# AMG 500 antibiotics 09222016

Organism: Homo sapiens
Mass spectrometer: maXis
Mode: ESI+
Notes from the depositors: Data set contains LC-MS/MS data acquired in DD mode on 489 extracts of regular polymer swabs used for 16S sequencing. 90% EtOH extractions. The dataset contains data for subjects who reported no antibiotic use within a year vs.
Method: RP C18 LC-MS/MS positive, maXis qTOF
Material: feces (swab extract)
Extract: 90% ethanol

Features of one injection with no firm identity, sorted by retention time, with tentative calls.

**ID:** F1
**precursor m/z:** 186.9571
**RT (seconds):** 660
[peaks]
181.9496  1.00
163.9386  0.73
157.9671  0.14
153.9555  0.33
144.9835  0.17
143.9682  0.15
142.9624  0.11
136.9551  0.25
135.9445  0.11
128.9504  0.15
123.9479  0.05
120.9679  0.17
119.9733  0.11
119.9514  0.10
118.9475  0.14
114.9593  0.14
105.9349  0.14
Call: Likely inorganic or metal-containing ion. (p = 0.80)

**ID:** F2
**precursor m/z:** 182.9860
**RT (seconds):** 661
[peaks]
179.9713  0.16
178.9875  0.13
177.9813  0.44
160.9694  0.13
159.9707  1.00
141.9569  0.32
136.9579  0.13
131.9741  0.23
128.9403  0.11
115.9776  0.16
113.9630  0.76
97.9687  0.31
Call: Likely inorganic or metal-containing ion. (p = 0.80)

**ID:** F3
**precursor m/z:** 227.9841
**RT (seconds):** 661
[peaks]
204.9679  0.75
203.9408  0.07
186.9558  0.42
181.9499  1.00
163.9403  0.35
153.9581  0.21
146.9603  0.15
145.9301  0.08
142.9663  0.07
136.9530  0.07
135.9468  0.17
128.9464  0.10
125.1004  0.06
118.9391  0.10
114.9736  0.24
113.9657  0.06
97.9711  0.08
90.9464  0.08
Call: Likely inorganic or metal-containing ion. (p = 0.80)

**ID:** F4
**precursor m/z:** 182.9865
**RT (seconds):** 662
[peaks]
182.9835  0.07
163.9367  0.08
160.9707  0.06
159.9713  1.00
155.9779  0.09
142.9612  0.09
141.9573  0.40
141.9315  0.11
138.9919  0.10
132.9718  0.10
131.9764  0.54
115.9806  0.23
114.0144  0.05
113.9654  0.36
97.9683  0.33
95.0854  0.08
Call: Likely inorganic or metal-containing ion. (p = 0.80)

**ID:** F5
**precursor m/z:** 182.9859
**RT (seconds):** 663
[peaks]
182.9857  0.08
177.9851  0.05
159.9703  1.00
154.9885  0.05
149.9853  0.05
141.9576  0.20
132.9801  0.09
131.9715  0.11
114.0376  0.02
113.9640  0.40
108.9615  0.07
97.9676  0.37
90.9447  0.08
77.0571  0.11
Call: Likely inorganic or metal-containing ion. (p = 0.80)

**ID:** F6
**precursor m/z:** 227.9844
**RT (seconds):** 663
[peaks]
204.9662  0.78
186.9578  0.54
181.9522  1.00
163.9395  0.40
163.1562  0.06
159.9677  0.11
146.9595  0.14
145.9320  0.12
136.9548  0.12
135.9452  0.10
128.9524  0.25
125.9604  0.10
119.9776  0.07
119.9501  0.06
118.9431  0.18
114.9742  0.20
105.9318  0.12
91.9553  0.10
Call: Likely inorganic or metal-containing ion. (p = 0.80)

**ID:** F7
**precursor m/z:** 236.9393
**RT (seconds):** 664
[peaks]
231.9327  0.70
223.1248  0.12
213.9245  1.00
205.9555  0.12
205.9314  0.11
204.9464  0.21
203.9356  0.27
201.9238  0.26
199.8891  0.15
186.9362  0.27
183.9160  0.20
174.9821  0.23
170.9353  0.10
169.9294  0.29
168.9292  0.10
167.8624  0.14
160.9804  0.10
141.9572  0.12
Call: Likely inorganic or metal-containing ion. (p = 0.80)

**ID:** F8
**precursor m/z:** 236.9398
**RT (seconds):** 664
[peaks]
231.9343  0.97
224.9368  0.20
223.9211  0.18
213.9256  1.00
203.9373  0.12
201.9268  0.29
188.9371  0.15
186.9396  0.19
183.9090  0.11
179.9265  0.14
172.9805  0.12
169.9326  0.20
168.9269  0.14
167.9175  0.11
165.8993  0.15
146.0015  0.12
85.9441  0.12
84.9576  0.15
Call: Likely inorganic or metal-containing ion. A better scan would help confirm this. (p = 0.78)

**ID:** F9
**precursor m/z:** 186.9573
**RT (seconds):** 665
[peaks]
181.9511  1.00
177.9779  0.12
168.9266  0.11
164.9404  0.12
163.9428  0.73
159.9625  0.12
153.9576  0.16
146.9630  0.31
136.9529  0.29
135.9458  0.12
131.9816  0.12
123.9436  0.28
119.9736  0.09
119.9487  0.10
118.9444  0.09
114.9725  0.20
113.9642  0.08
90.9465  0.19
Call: Likely inorganic or metal-containing ion. (p = 0.80)

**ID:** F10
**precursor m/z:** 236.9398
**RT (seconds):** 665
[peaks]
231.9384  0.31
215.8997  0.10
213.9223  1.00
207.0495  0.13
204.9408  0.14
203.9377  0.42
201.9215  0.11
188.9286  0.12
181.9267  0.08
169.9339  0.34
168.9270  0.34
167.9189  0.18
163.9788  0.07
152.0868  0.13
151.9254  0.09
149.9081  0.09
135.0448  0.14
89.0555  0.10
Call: Likely inorganic or metal-containing ion. (p = 0.80)

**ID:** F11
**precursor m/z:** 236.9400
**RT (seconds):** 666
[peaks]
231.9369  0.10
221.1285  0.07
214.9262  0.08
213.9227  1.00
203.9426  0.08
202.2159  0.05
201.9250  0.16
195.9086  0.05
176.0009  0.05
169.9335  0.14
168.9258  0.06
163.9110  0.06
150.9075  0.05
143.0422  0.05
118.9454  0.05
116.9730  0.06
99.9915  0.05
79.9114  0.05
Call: Likely inorganic or metal-containing ion. A better scan would help confirm this. (p = 0.77)

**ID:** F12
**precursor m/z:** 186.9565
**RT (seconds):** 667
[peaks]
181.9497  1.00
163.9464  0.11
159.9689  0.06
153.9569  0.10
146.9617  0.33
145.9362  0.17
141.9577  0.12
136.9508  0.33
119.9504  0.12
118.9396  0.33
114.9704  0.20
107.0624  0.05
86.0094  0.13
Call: Likely inorganic or metal-containing ion. A better scan would help confirm this. (p = 0.78)

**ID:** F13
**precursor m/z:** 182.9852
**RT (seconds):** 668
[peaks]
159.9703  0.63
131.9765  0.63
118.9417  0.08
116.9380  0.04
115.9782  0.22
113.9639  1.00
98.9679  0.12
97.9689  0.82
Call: Likely inorganic or metal-containing ion. (p = 0.80)

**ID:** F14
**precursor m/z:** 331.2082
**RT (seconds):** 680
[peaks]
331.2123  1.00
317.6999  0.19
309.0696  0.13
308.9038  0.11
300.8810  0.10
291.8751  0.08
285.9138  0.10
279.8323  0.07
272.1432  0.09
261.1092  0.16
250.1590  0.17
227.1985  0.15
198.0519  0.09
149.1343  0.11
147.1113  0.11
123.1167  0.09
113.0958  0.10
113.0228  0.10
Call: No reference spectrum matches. Formula: undetermined. Fragments with one fitting formula: 123.1167 C9H15+, 113.0228 C5H5O3+.

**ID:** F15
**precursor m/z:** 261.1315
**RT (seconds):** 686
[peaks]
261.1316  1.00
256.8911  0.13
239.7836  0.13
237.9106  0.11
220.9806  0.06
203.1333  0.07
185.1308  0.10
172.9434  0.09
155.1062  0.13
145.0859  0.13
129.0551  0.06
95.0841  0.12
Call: Tentative composition C10H22NaO6+. Another ion of the same compound would help confirm this.

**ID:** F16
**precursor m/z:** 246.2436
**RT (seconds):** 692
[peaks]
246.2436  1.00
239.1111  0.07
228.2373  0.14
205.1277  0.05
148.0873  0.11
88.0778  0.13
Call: Tentative composition C14H32NO2+.

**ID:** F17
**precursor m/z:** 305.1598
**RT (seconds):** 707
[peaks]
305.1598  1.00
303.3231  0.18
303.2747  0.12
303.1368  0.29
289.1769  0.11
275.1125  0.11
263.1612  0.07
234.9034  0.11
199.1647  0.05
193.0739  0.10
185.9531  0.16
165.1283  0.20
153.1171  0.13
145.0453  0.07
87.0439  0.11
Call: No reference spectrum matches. Formula: undetermined. Fragments with one fitting formula: 165.1283 C11H17O+, 87.0439 C4H7O2+.

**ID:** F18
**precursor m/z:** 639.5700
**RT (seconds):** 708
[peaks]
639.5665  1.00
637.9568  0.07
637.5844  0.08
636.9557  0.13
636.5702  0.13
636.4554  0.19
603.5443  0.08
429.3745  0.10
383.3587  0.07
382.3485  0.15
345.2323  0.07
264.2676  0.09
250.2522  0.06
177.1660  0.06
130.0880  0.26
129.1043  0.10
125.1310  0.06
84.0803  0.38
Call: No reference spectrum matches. Formula: undetermined. Fragments with one fitting formula: 84.0803 C5H10N+. Commonly read as 84.0803 (lysine or pipecolate immonium), though other structures fit.

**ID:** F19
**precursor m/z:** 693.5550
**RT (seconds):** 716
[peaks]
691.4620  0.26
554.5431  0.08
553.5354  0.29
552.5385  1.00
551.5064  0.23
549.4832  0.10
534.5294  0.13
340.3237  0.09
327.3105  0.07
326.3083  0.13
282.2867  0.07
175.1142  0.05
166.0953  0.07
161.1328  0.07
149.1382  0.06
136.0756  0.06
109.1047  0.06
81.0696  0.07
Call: Tentative composition C37H78N2O7P+. (p = 0.57).
Peak formulas, by exact mass: m/z 161.1328 C12H17+; m/z 136.0756 C8H10NO+; m/z 81.0696 C6H9+

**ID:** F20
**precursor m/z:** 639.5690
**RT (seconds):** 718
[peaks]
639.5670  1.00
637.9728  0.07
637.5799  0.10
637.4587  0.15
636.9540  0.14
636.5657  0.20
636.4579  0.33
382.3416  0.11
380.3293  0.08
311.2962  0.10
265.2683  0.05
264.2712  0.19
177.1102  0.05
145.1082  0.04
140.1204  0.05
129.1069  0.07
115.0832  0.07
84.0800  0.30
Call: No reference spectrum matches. Formula: undetermined. Fragments with one fitting formula: 84.0800 C5H10N+. Commonly read as 84.0800 (lysine or pipecolate immonium), though other structures fit.

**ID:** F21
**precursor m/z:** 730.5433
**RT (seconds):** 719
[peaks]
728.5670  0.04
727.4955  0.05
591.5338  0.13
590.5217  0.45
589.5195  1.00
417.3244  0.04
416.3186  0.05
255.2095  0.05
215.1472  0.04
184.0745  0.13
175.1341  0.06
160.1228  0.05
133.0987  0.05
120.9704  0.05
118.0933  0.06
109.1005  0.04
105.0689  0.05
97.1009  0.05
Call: Composition C40H77NO8P+; not identified further. Likely class: Glycerophospholipids. A better scan would help confirm this. (p = 0.96).
Peak formulas, by exact mass: m/z 591.5338 C38H71O4+; m/z 589.5195 C38H69O4+; m/z 255.2095 C19H27+; m/z 109.1005 C8H13+; m/z 105.0689 C8H9+; m/z 97.1009 C7H13+

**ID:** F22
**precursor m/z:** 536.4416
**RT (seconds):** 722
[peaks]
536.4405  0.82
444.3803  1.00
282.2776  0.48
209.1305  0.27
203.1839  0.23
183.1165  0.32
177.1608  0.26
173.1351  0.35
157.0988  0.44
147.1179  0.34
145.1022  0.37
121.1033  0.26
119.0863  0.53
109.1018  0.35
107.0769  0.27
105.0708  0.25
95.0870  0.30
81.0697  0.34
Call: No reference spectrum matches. Formula: undetermined. Fragments with one fitting formula: 147.1179 C11H15+, 145.1022 C11H13+, 119.0863 C9H11+, 109.1018 C8H13+, 105.0708 C8H9+, 81.0697 C6H9+.

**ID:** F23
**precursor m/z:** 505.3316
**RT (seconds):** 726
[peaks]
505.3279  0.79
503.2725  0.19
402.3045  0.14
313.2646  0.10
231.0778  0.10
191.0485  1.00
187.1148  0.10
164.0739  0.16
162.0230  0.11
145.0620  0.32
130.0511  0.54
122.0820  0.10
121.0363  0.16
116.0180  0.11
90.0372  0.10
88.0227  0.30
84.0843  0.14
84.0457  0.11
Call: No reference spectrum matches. Formula: undetermined. Fragments with one fitting formula: 122.0820 C4H12NO3+.

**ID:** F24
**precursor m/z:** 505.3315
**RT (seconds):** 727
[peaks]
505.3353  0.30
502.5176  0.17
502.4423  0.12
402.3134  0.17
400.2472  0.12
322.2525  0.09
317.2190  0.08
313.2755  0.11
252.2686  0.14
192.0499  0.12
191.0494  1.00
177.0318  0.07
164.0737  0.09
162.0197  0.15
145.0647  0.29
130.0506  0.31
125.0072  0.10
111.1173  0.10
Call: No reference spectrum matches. Formula: undetermined. Fragments with one fitting formula: 130.0506 C5H8NO3+, 111.1173 C8H15+.

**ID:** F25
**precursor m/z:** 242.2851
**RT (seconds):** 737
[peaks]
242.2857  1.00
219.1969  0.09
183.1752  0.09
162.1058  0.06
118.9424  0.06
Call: Tentative composition C16H36N+.
